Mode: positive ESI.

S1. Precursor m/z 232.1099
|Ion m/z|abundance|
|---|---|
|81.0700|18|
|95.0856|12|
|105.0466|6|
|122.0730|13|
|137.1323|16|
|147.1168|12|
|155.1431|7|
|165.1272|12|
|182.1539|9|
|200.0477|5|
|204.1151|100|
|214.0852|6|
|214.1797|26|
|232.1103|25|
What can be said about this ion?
Losses from the precursor: CO to 204.1151. Best ion formula, uncertain: C11H19ClNO2+. Retention 289 s.

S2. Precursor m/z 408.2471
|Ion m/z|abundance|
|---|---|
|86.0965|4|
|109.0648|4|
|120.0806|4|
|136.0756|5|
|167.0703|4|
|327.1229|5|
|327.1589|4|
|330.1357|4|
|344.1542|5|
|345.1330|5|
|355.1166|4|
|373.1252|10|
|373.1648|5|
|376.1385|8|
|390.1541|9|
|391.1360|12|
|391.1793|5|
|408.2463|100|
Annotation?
Composition C19H35N3NaO5+; not identified further. Another ion of the same compound would help confirm this. Retention 289 s.

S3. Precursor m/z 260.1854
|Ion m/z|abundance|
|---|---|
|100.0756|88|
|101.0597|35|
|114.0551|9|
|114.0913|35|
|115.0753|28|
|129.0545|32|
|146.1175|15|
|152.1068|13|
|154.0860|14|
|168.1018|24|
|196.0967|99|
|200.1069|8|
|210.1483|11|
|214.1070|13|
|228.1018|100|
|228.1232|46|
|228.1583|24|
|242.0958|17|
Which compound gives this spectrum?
Losses from the precursor: CH4O to 228.1583. Best ion formula, uncertain: C13H26NO4+. Retention 291 s.

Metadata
Source given for the study: environmental samples
MS platform: Q Exactive
Material: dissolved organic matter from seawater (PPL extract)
Extract: solid phase extraction (PPL), methanol
Method: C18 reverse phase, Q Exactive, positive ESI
Dataset: Lab ETNP 2017 and 2018
Tags: DOM, marine metabolomes
